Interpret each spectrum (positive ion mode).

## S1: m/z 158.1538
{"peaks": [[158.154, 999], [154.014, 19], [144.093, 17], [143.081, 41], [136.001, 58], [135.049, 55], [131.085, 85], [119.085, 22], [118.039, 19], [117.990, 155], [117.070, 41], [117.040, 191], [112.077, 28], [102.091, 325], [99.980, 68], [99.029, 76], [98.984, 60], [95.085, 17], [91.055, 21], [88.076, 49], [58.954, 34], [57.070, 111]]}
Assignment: Best ion formula, uncertain: C9H20NO+. RT = 6.1 min Energy setting: 40.

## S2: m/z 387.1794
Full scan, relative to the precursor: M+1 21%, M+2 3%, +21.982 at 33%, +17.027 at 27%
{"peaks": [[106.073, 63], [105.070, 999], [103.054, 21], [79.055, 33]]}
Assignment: [M+H]+ of C22H26O6; best candidate, uncertain: Cc1ccc(C2OC3COC(c4ccc(C)cc4)OC3C(C(O)CO)O2)cc1. Confidence 0.59. RT = 6.1 min Energy setting: 40.
Assigned peaks: 105.070 C8H9+
Possible structures for C22H26O6 [M+H]+ (probability): Cc1ccc(C2OC3COC(c4ccc(C)cc4)OC3C(C(O)CO)O2)cc1: 59% | none of these: 41%

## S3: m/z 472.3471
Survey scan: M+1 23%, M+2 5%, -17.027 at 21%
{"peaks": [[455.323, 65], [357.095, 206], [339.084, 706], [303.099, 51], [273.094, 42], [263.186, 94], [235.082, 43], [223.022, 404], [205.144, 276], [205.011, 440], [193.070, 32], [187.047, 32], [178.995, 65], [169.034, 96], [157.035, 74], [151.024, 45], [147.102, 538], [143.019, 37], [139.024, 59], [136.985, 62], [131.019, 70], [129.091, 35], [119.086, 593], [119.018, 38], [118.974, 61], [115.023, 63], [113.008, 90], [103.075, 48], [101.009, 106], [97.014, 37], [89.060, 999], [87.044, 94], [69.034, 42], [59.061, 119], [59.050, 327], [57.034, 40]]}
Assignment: Likely formula C22H46O9 ([M+NH4]+, ion C22H50NO9+). Class: Organooxygen compounds. A better scan would help confirm this. Confidence 0.92. RT = 6.1 min Energy setting: 40.
Assigned peaks: 57.034 C3H5O+ | 59.050 C3H7O+ | 69.034 C4H5O+ | 87.044 C4H7O2+ | 89.060 C4H9O2+ | 103.075 C5H11O2+ | 113.008 CH5O6+ | 119.086 C9H11+ | 139.024 C3H7O6+ | 147.102 C7H15O3+ | 151.024 C4H7O6+ | 157.035 C3H9O7+ | 169.034 C4H9O7+ | 205.144 C10H21O4+ | 235.082 C9H15O7+ | 455.323 C22H47O9+ (loss of NH3)

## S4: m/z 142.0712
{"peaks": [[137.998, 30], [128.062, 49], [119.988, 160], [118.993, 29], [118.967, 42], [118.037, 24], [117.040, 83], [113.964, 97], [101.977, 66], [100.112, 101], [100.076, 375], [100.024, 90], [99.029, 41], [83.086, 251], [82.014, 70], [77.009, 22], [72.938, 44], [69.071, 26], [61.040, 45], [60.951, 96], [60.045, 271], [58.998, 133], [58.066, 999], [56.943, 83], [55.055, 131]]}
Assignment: No annotation. The spectrum may be mixed. RT = 6.1 min Energy setting: 40.

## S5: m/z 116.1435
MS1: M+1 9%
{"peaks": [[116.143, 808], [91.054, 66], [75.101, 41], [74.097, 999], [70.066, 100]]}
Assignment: Likely formula C7H17N ([M+H]+, ion C7H18N+). Class: Organonitrogen compounds. Confidence 0.89. RT = 6.1 min Energy setting: 40.
Assigned peaks: 74.097 C4H12N+ (loss of C3H6) | 116.143 C7H18N+ (precursor)
Possible structures for C7H17N [M+H]+ (probability): Butylisopropylamine, CCCCNC(C)C: 17% | methanidyl(dipropyl)azanium, [CH2-][NH+](CCC)CCC: 3% | none of these: 80%

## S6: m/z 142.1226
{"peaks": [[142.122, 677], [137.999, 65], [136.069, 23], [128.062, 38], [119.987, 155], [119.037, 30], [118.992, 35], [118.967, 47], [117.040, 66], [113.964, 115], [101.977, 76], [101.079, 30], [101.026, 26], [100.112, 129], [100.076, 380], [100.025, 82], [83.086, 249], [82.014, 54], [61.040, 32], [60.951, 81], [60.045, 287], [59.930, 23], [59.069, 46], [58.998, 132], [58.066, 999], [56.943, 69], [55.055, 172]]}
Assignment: Best ion formula, uncertain: C8H16NO+. This spectrum alone may not be enough to confirm it. Confidence 0.82. RT = 6.1 min Energy setting: 40.
Assigned peaks: 55.055 C4H7+ (loss of C4H9NO) | 58.066 C3H8N+ (loss of C5H8O) | 60.045 C2H6NO+ (loss of C6H10) | 83.086 C6H11+ (loss of C2H5NO) | 100.076 C5H10NO+ (loss of C3H6) | 100.112 C6H14N+ (loss of C2H2O) | 142.122 C8H16NO+ (precursor)
Possible structures for C8H15NO [M+H]+ (probability): 4,4,6-trimethyl-2-methylidene-1,3-oxazinane, C=C1NC(C)(C)CC(C)O1: 12% | N-hex-5-en-3-ylacetamide, C=CCC(CC)NC(C)=O: 3% | none of these: 85%

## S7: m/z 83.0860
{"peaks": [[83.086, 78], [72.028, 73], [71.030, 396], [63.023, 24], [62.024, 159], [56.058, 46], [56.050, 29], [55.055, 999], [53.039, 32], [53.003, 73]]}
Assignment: Precursor loses C2H4 to 55.055. Fragments with one fitting formula: 55.055 C4H7+. The spectrum may be mixed. RT = 6.1 min Energy setting: 40.

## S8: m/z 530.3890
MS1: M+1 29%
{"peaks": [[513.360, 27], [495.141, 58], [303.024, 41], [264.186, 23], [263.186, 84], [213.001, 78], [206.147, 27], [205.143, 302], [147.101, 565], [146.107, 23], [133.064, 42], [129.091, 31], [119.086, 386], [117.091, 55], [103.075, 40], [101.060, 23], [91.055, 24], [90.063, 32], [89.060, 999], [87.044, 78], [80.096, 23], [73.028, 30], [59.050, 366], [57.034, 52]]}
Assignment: Best ion formula, uncertain: C25H56NO10+. Confidence 0.69. RT = 6.1 min Energy setting: 40.
Assigned peaks: 57.034 C3H5O+ | 59.050 C3H7O+ | 87.044 C4H7O2+ | 89.060 C4H9O2+ | 103.075 C5H11O2+ | 117.091 C6H13O2+ | 119.086 C9H11+ | 133.064 C9H9O+ | 147.101 C7H15O3+ | 205.143 C10H21O4+ | 263.186 C13H27O5+
Possible structures for C25H52O10 [M+NH4]+ (probability): CC(CO)OCC(C)OCC(C)OCC(C)OCC(C)OCC(C)OCC(C)OCCOCCO (in silico): 9% | COCC(O)COC(C)COC(C)COC(C)COC(C)COC(C)COC(C)COC(C)CO: 7% | none of these: 84%

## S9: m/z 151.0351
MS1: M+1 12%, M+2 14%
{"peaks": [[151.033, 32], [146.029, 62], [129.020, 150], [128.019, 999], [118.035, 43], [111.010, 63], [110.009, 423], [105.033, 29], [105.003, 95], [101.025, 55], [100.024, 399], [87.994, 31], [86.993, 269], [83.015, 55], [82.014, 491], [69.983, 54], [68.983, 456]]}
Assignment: Likely magnesium adduct ion: MgC5H7N2O2+. Confidence 0.79. RT = 6.1 min Energy setting: 40.

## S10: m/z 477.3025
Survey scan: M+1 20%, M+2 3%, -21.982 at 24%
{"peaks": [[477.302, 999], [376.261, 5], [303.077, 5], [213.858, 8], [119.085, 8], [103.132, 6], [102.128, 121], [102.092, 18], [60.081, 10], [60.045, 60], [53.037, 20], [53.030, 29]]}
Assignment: Ion formula C22H46NaO9+; adduct and structure open. Another ion of the same compound would help confirm this. RT = 6.1 min Energy setting: 40.

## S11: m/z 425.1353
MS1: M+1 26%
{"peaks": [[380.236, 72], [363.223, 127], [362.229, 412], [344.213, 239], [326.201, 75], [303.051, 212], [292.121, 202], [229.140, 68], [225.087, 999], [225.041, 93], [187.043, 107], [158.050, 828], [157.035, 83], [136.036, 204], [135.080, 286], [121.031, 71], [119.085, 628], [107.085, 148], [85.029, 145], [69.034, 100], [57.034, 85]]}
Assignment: Fragments with one fitting formula: 119.085 C9H11+, 85.029 C4H5O2+, 57.034 C3H5O+. RT = 6.1 min Energy setting: 40.

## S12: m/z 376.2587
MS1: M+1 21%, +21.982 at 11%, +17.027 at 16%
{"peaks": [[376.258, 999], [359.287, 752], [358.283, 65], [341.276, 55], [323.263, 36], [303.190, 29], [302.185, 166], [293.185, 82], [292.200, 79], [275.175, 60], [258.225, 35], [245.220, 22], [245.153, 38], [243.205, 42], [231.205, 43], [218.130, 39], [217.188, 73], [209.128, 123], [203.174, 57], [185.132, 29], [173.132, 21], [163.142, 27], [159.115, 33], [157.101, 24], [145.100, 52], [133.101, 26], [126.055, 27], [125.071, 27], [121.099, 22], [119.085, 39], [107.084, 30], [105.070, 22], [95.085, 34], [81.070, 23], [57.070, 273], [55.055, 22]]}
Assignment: Ion formula C21H34N3O3+; adduct and structure open. A better scan would help confirm this. RT = 6.1 min Energy setting: 40.

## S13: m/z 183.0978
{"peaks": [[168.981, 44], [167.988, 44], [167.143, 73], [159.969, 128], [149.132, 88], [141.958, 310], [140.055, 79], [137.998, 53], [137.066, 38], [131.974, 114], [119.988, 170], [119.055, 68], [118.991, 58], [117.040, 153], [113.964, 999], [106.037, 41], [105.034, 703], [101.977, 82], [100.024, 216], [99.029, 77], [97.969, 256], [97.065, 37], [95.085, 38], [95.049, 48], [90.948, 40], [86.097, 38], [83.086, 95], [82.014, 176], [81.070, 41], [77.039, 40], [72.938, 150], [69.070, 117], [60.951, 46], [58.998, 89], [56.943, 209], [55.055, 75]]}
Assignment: Fragments with one fitting formula: 83.086 C6H11+, 69.070 C5H9+, 55.055 C4H7+. The spectrum may be mixed. RT = 6.1 min Energy setting: 40.

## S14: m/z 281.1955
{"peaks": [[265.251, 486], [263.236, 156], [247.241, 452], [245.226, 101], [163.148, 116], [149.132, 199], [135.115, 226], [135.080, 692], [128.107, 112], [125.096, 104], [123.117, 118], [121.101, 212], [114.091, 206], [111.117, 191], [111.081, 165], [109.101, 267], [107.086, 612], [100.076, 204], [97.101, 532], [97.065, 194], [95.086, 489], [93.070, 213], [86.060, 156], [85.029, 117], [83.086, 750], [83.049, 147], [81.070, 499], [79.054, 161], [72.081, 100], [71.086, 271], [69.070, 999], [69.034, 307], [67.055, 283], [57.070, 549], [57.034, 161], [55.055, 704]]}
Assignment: Likely formula C13H28O6 ([M+H]+, ion C13H29O6+). Confidence 0.76. The spectrum may be mixed. RT = 6.1 min Energy setting: 40.
Assigned peaks: 55.055 C4H7+ | 57.034 C3H5O+ | 57.070 C4H9+ | 67.055 C5H7+ | 69.034 C4H5O+ | 69.070 C5H9+ | 71.086 C5H11+ | 79.054 C6H7+ | 81.070 C6H9+ | 83.049 C5H7O+ | 83.086 C6H11+ | 85.029 C4H5O2+ | 93.070 C7H9+ | 95.086 C7H11+ | 97.065 C6H9O+ | 97.101 C7H13+ | 107.086 C8H11+ | 109.101 C8H13+ | 111.081 C7H11O+ | 111.117 C8H15+ | 121.101 C9H13+ | 123.117 C9H15+ | 125.096 C8H13O+ | 135.080 C9H11O+ | 149.132 C11H17+ | 163.148 C12H19+

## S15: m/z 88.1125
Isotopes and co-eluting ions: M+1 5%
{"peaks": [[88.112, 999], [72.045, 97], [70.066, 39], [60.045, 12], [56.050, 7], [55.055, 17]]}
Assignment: Unknown. RT = 6.1 min Energy setting: 40.

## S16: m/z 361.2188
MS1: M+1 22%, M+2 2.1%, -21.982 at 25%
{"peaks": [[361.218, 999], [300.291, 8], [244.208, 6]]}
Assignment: Ion formula C16H34NaO7+; adduct and structure open. Another ion of the same compound would help confirm this. RT = 6.1 min Energy setting: 40.

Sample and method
Organism: Homo sapiens
Instrument: Thermo Q Exactive HF-X Orbitrap
Study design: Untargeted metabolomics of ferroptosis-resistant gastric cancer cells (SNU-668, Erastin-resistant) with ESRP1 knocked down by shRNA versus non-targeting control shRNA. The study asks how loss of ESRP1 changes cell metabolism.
Material: gastric cancer cells
Method: positive ion mode
Strain: SNU-668 Erastin-resistant
Genotype: non-targeting control shRNA
Sample metadata: sample source: NC2
Title: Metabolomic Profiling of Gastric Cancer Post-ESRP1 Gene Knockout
